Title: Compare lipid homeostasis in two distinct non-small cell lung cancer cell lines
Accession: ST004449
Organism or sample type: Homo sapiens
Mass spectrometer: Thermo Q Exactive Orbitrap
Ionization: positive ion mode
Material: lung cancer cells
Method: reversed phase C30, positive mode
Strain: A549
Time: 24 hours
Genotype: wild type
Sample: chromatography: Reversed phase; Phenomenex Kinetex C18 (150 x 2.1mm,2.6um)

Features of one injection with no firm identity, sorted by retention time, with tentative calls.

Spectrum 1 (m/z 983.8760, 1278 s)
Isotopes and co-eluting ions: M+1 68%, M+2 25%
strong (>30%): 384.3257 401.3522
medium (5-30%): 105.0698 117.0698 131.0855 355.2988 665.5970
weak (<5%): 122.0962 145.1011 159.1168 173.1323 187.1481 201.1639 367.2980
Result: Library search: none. No confident formula. Low-mass fragments fit 131.0855 C10H11+, 117.0698 C9H9+, 105.0698 C8H9+.

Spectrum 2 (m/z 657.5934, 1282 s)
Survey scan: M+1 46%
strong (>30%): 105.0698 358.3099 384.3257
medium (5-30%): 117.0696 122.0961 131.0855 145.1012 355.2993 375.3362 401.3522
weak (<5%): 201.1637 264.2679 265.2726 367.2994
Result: Ion formula probably C42H77N2O3+. Estimated probability 0.65.
Annotated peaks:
401.3522: C26H45N2O+
384.3257: C26H42NO+
375.3362: C24H43N2O+
358.3099: C24H40NO+
355.2993: C25H39O+
145.1012: C11H13+
131.0855: C10H11+
122.0961: C8H12N+
117.0696: C9H9+
105.0698: C8H9+

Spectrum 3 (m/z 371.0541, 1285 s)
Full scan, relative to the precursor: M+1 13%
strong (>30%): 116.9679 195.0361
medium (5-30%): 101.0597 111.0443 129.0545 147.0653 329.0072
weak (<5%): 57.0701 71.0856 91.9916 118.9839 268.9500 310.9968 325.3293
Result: Reads as metal adduct ion. Estimated probability 0.78.

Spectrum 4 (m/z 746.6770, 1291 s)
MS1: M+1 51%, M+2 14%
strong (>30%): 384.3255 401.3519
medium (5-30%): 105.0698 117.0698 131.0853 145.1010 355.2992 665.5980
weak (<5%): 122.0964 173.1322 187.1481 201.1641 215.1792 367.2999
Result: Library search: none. Candidate ion formulas, none certain: C46H88N3O4+ 0.26. Low-mass fragments fit 145.1010 C11H13+, 131.0853 C10H11+, 117.0698 C9H9+, 105.0698 C8H9+.

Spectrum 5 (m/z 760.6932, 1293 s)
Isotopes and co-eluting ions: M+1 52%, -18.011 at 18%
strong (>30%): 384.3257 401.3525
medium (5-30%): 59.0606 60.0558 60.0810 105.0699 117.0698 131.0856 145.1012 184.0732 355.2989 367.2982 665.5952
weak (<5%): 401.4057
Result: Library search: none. No confident formula. Low-mass fragments fit 145.1012 C11H13+, 131.0856 C10H11+, 117.0698 C9H9+, 105.0699 C8H9+, 60.0810 C3H10N+, 59.0606 C2H7N2+.

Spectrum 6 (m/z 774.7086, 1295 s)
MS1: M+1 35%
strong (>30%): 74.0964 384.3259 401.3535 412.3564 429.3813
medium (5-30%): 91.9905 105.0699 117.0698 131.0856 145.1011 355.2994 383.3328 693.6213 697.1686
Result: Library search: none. No confident formula. Low-mass fragments fit 145.1011 C11H13+, 131.0856 C10H11+, 117.0698 C9H9+, 105.0699 C8H9+, 74.0964 C4H12N+.

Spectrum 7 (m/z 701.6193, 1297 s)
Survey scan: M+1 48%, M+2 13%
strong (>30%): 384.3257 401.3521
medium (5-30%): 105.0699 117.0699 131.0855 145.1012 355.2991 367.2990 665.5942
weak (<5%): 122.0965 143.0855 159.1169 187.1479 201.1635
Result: Tentatively CCCCCCC(O)CCCCCCCCCCC(=O)NCc1cccc(CNC(=O)CCCCCCCCCCC(O)CCCCCC)c1 or a related isomer (C44H80N2O4, [M+H]+). Class: Fatty Acyls. Estimated probability 0.54.
Annotated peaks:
665.5942: C44H77N2O2+ loss of 2 H2O
401.3521: C26H45N2O+
384.3257: C26H42NO+
367.2990: C26H39O+
355.2991: C25H39O+
187.1479: C14H19+
145.1012: C11H13+
131.0855: C10H11+
117.0699: C9H9+
105.0699: C8H9+
Candidates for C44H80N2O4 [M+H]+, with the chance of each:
CCCCCCC(O)CCCCCCCCCCC(=O)NCc1cccc(CNC(=O)CCCCCCCCCCC(O)CCCCCC)c1: 0.54
something else: 0.46

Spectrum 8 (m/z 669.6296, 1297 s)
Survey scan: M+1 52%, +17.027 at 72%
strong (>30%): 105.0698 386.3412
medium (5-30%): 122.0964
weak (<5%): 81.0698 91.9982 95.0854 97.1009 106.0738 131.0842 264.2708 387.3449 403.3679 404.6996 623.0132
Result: Tentatively CCCCCCCCCCCCCCCCCC(=O)NCc1cccc(CNC(=O)CCCCCCCCCCCCCCCCC)c1 or a related isomer (C44H80N2O2, [M+H]+). Estimated probability 0.62.
Annotated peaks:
386.3412: C26H44NO+
122.0964: C8H12N+
105.0698: C8H9+
Candidates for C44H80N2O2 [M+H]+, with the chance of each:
CCCCCCCCCCCCCCCCCC(=O)NCc1cccc(CNC(=O)CCCCCCCCCCCCCCCCC)c1: 0.62
something else: 0.38

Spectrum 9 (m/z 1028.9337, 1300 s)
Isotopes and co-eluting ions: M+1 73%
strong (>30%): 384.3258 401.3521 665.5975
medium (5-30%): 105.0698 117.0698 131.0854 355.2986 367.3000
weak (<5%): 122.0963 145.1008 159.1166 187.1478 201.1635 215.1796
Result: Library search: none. No confident formula. Low-mass fragments fit 131.0854 C10H11+, 117.0698 C9H9+, 105.0698 C8H9+.

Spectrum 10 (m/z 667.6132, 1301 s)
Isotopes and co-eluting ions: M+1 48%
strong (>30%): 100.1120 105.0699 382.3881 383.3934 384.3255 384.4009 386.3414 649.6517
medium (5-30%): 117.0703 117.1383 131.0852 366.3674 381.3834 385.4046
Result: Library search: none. Candidate ion formulas, none certain: C44H79N2O2+ 0.63. If C44H79N2O2+: main product ions: 386.3414 C26H44NO+, 385.4046 C25H53O2+, 384.3255 C26H42NO+, 381.3834 C24H49N2O+, 131.0852 C10H11+, 117.1383 C6H17N2+, 117.0703 C9H9+, 105.0699 C8H9+, 100.1120 C6H14N+.

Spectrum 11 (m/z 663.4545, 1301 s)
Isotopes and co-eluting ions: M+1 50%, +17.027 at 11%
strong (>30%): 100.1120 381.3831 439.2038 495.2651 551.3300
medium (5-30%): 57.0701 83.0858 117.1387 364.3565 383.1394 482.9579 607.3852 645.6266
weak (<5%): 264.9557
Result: Ion formula probably C42H64O4P+. The call may need more than this one scan. Estimated probability 0.61.
Annotated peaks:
551.3300: C34H48O4P+ loss of C8H16
495.2651: C30H40O4P+ loss of C12H24
439.2038: C26H32O4P+
383.1394: C22H24O4P+
83.0858: C6H11+
57.0701: C4H9+
Candidates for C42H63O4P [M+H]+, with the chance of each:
Tris(2,4-di-tert-butylphenyl)phosphate, CC(C)(C)c1ccc(OP(=O)(Oc2ccc(C(C)(C)C)cc2C(C)(C)C)Oc2ccc(C(C)(C)C)cc2C(C)(C)C)c(C(C)(C)C)c1: 0.10
tris[4-(2,4,4-trimethylpentan-2-yl)phenyl] phosphate, CC(C)(C)CC(C)(C)c1ccc(OP(=O)(Oc2ccc(C(C)(C)CC(C)(C)C)cc2)Oc2ccc(C(C)(C)CC(C)(C)C)cc2)cc1: 0.03
tris(4-octylphenyl) phosphate, CCCCCCCCc1ccc(OP(=O)(Oc2ccc(CCCCCCCC)cc2)Oc2ccc(CCCCCCCC)cc2)cc1: 0.03
something else: 0.84

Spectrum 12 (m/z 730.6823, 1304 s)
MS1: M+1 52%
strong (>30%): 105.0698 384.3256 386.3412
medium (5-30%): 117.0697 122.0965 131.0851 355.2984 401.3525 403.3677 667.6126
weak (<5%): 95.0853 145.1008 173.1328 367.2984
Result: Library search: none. Candidate ion formulas, none certain: C46H88N3O3+ 0.28. Low-mass fragments fit 131.0851 C10H11+, 122.0965 C8H12N+, 117.0697 C9H9+, 105.0698 C8H9+.

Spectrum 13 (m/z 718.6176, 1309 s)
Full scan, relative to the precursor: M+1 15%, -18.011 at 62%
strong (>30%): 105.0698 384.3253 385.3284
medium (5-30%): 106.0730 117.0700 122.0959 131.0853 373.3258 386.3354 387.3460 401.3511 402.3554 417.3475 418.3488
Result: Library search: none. No confident formula. Low-mass fragments fit 131.0853 C10H11+, 122.0959 C8H12N+, 117.0700 C9H9+, 105.0698 C8H9+.

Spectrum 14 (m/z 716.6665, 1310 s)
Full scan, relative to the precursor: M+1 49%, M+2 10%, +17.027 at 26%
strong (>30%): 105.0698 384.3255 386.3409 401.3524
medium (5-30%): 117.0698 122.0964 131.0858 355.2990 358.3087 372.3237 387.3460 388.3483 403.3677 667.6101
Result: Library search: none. Candidate ion formulas, none certain: C43H91NO4P+ 0.19; C45H86N3O3+ 0.09. Low-mass fragments fit 131.0858 C10H11+, 122.0964 C8H12N+, 117.0698 C9H9+, 105.0698 C8H9+.

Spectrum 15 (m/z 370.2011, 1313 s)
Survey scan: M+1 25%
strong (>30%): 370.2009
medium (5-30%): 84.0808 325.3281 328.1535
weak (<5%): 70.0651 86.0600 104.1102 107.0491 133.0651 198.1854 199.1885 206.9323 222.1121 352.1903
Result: Composition C22H28NO4+; not identified further. Estimated probability 0.94.
Annotated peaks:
370.2009: precursor
352.1903: C22H26NO3+ loss of H2O
328.1535: C19H22NO4+ loss of C3H6
222.1121: C12H16NO3+ loss of C10H12O
133.0651: C9H9O+
107.0491: C7H7O+
86.0600: C4H8NO+
84.0808: C5H10N+
70.0651: C4H8N+

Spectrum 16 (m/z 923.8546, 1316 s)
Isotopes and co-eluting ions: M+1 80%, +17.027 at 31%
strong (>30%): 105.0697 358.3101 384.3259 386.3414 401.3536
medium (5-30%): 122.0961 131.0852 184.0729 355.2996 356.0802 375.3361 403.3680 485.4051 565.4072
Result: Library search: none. No confident formula. Low-mass fragments fit 131.0852 C10H11+, 122.0961 C8H12N+, 105.0697 C8H9+.

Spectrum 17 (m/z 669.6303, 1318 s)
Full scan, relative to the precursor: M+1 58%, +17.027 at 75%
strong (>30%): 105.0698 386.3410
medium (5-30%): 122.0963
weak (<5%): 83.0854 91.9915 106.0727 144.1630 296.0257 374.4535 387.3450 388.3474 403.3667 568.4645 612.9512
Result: Tentatively CCCCCCCCCCCCCCCCCC(=O)NCc1cccc(CNC(=O)CCCCCCCCCCCCCCCCC)c1 or a related isomer (C44H80N2O2, [M+H]+). Estimated probability 0.62.
Annotated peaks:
403.3667: C26H47N2O+
386.3410: C26H44NO+
122.0963: C8H12N+
105.0698: C8H9+
Candidates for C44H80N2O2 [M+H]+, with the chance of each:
CCCCCCCCCCCCCCCCCC(=O)NCc1cccc(CNC(=O)CCCCCCCCCCCCCCCCC)c1: 0.62
something else: 0.38

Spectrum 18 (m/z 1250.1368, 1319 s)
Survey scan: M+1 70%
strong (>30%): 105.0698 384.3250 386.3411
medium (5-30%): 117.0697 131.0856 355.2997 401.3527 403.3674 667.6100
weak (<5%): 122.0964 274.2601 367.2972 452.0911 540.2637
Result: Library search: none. No confident formula. Low-mass fragments fit 131.0856 C10H11+, 117.0697 C9H9+, 105.0698 C8H9+.

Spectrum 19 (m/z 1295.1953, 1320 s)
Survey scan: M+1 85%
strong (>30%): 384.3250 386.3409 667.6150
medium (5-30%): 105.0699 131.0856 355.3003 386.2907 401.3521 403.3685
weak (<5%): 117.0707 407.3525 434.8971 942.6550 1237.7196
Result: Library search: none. No confident formula. Low-mass fragments fit 131.0856 C10H11+, 105.0699 C8H9+.

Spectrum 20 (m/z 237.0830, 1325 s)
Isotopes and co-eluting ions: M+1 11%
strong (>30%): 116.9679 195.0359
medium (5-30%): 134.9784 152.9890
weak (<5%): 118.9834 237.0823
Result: Likely calcium adduct ion: CaC8H21O3S+. Estimated probability 0.93.

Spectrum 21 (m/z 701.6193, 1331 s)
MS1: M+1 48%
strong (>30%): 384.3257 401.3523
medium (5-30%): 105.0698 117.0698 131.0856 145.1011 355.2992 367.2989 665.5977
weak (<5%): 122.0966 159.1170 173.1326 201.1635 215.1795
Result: Tentatively CCCCCCC(O)CCCCCCCCCCC(=O)NCc1cccc(CNC(=O)CCCCCCCCCCC(O)CCCCCC)c1 or a related isomer (C44H80N2O4, [M+H]+). Class: Fatty Acyls. Estimated probability 0.54.
Annotated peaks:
665.5977: C44H77N2O2+ loss of 2 H2O
401.3523: C26H45N2O+
384.3257: C26H42NO+
367.2989: C26H39O+
355.2992: C25H39O+
145.1011: C11H13+
131.0856: C10H11+
117.0698: C9H9+
105.0698: C8H9+
Candidates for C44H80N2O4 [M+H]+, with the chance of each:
CCCCCCC(O)CCCCCCCCCCC(=O)NCc1cccc(CNC(=O)CCCCCCCCCCC(O)CCCCCC)c1: 0.54
something else: 0.46

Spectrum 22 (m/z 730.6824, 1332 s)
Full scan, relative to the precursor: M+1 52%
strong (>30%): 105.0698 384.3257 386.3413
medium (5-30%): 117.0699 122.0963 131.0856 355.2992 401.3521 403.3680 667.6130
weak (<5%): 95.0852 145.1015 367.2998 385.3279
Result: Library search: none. Candidate ion formulas, none certain: C46H88N3O3+ 0.28. Low-mass fragments fit 131.0856 C10H11+, 122.0963 C8H12N+, 117.0699 C9H9+, 105.0698 C8H9+.

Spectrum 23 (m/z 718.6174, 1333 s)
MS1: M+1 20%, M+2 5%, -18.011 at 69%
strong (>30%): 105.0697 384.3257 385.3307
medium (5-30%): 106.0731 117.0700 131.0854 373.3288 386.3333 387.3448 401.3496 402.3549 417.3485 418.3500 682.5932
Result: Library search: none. No confident formula. Low-mass fragments fit 131.0854 C10H11+, 117.0700 C9H9+, 105.0697 C8H9+.

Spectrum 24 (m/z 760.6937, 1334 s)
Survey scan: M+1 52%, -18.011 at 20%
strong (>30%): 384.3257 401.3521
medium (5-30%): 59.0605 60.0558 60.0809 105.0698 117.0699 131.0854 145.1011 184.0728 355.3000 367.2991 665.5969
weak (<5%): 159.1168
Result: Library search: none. No confident formula. Low-mass fragments fit 145.1011 C11H13+, 131.0854 C10H11+, 117.0699 C9H9+, 105.0698 C8H9+, 60.0809 C3H10N+, 59.0605 C2H7N2+.

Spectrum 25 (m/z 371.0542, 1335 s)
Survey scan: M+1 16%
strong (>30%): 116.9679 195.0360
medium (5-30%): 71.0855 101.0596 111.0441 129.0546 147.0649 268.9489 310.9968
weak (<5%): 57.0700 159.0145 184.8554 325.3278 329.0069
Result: Reads as metal adduct ion. Estimated probability 0.78.

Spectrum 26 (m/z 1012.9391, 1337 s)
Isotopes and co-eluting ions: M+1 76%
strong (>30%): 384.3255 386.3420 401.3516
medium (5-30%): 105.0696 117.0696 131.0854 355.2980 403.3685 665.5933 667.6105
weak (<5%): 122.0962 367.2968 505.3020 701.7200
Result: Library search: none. No confident formula. Low-mass fragments fit 131.0854 C10H11+, 117.0696 C9H9+, 105.0696 C8H9+.

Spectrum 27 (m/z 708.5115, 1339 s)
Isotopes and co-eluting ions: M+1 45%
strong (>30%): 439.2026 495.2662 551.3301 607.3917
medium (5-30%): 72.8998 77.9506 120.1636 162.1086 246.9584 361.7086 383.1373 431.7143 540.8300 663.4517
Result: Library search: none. No confident formula. Neutral losses: C2H7N to 663.4517.

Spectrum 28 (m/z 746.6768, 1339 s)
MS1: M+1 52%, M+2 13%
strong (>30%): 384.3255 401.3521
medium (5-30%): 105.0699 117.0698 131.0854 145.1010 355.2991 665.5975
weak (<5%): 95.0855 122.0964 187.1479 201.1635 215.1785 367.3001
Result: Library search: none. Candidate ion formulas, none certain: C46H88N3O4+ 0.26. Low-mass fragments fit 145.1010 C11H13+, 131.0854 C10H11+, 117.0698 C9H9+, 105.0699 C8H9+.

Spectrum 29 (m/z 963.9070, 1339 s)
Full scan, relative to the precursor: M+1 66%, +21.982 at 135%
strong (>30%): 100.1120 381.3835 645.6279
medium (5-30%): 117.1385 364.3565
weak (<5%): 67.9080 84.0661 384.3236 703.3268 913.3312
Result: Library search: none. No confident formula. Low-mass fragments fit 117.1385 C6H17N2+, 100.1120 C6H14N+.
